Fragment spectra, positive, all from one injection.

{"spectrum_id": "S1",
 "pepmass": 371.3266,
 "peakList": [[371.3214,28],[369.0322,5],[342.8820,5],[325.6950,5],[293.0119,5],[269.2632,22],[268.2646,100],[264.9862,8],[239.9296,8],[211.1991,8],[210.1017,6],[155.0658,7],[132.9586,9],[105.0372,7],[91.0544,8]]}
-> Tentative composition C21H43N2O3+. A better scan would help confirm this. Elutes at 389 s.

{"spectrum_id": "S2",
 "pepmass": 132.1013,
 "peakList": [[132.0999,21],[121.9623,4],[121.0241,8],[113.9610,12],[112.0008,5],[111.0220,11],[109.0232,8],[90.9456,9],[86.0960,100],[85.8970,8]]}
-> Tentatively Leucine, CC(C)CC(N)C(=O)O or a related isomer (C6H13NO2, [M+H]+). Class: Carboxylic acids and derivatives. A better scan would help confirm this. Confidence 0.59. Elutes at 556 s.
Annotated peaks: 86.0960: C5H12N+ (loss of CH2O2); 132.0999: C6H14NO2+ (precursor)
Ranked candidates for C6H13NO2 [M+H]+: Leucine, CC(C)CC(N)C(=O)O: 59%; Isoleucine, CCC(C)C(N)C(=O)O: 5%; not listed: 36%

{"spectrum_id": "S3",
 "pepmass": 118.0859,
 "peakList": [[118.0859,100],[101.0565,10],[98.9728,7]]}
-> Tentative composition C5H12NO2+. A better scan would help confirm this. Elutes at 499 s.

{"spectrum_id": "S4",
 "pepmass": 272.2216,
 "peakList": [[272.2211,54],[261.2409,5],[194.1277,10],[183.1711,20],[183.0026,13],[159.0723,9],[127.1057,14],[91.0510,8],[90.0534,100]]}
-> The ion is C15H30NO3+. A better scan would help confirm this. Much of the strong signal is not assigned to this ion. Elutes at 435 s.

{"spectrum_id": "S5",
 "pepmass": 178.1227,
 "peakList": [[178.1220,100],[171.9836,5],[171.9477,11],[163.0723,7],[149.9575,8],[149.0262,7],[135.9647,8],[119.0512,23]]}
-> Tentative composition C11H16NO+. A better scan would help confirm this. Elutes at 419 s.

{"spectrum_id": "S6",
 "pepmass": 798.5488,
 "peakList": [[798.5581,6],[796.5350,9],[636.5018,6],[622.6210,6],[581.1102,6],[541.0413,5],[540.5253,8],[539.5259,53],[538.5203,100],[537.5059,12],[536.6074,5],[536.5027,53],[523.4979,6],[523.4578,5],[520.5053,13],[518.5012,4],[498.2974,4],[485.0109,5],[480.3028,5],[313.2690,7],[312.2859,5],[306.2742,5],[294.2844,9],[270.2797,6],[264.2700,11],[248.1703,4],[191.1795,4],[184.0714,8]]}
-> Tentatively the lipid PI-Cer 34:0;O3 (C40H80NO12P, [M+H]+). Confidence 0.69. Elutes at 576 s.
Annotated peaks: 184.0714: C5H15NO4P+; 191.1795: C14H23+; 270.2797: C17H36NO+; 520.5053: C34H66NO2+; 536.5027: C34H66NO3+; 536.6074: C37H78N+; 538.5203: C34H68NO3+; 636.5018: C34H70NO9+

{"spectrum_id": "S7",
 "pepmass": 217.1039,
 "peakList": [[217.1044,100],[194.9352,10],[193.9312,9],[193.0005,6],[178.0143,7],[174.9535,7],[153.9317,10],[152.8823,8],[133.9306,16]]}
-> Reads as inorganic or metal-containing ion. A better scan would help confirm this. Confidence 0.77. Elutes at 536 s.

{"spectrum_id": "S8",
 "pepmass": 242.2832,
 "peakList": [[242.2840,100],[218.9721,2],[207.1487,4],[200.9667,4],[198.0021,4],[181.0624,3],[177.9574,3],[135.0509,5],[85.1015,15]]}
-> The ion is C16H36N+. Elutes at 459 s.

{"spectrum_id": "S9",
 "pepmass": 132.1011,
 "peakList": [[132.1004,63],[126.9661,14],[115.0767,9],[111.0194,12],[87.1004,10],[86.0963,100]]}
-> Tentatively Leucine, CC(C)CC(N)C(=O)O or a related isomer (C6H13NO2, [M+H]+). Class: Carboxylic acids and derivatives. A better scan would help confirm this. Confidence 0.59. Elutes at 590 s.
Annotated peaks: 86.0963: C5H12N+ (loss of CH2O2); 132.1004: C6H14NO2+ (precursor)
Ranked candidates for C6H13NO2 [M+H]+: Leucine, CC(C)CC(N)C(=O)O: 59%; Isoleucine, CCC(C)C(N)C(=O)O: 5%; not listed: 36%

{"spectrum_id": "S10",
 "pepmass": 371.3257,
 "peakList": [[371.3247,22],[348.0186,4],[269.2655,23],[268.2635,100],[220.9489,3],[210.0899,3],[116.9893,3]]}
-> The ion is C21H43N2O3+. A better scan would help confirm this. Confidence 0.96. Elutes at 388 s.
Annotated peaks: 268.2635: C17H34NO+; 371.3247: C21H43N2O3+ (precursor)

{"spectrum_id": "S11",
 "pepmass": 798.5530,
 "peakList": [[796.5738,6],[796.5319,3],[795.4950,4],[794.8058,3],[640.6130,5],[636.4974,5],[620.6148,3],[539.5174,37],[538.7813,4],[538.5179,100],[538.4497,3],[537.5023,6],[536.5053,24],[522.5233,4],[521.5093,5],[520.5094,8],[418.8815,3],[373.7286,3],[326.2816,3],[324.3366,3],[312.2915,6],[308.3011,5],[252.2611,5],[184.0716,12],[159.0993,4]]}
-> Likely the lipid PI-Cer 34:0;O3 (C40H80NO12P, [M+H]+). Confidence 0.70. Elutes at 575 s.
Annotated peaks: 184.0716: C5H15NO4P+; 520.5094: C34H66NO2+; 521.5093: C38H65+; 537.5023: C38H65O+; 538.5179: C34H68NO3+; 539.5174: C38H67O+; 636.4974: C34H71NO7P+

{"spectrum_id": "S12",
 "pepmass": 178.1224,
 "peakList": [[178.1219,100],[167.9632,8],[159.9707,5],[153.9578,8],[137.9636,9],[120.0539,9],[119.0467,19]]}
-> The ion is C11H16NO+. A better scan would help confirm this. Elutes at 581 s.

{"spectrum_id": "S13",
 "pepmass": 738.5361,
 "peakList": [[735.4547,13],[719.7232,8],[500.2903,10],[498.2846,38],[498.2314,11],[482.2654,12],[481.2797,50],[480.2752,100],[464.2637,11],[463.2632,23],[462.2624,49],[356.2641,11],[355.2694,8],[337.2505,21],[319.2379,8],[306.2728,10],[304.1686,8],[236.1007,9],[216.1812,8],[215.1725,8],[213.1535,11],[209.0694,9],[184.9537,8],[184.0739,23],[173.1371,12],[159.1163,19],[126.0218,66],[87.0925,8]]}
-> No annotation. Elutes at 577 s.

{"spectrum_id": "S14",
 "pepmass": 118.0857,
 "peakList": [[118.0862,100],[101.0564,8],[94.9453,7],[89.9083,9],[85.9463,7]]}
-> Tentative composition C5H12NO2+. Elutes at 534 s.

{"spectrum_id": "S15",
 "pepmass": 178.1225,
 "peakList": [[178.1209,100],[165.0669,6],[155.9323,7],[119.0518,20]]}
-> Tentative composition C11H16NO+. Elutes at 549 s.

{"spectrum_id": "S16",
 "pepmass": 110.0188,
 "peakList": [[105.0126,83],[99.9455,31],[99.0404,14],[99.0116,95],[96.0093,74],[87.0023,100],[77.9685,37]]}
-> Likely magnesium adduct ion: MgC2H7O2Na+. A better scan would help confirm this. Confidence 0.78. Elutes at 380 s.

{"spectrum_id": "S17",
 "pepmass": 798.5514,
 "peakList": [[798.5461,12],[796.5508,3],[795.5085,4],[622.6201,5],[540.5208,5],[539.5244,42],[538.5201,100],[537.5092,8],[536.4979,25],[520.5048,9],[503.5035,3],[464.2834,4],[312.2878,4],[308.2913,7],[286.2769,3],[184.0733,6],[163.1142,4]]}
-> Likely the lipid PI-Cer 34:0;O3 (C40H80NO12P, [M+H]+). Confidence 0.72. Elutes at 579 s.
Annotated peaks: 184.0733: C5H15NO4P+; 308.2913: C20H38NO+; 312.2878: C19H38NO2+; 520.5048: C34H66NO2+; 536.4979: C34H66NO3+; 538.5201: C34H68NO3+; 798.5461: C40H81NO12P+ (precursor)

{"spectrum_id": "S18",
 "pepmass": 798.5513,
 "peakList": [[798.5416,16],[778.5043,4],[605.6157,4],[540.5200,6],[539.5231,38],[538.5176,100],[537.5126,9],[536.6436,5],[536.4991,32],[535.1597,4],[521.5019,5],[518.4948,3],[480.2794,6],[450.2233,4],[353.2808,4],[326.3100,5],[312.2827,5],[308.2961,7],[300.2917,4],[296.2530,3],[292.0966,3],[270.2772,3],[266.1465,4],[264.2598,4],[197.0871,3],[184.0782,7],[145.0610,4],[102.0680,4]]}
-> Likely the lipid PI-Cer 34:0;O3 (C40H80NO12P, [M+H]+). Confidence 0.71. Elutes at 580 s.
Annotated peaks: 536.4991: C34H66NO3+; 538.5176: C34H68NO3+; 798.5416: C40H81NO12P+ (precursor)

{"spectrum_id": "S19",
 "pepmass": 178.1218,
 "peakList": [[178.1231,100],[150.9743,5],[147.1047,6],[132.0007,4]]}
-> Tentative composition C11H16NO+. Elutes at 387 s.

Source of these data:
MS platform: maXis
Run type: blank
Dataset: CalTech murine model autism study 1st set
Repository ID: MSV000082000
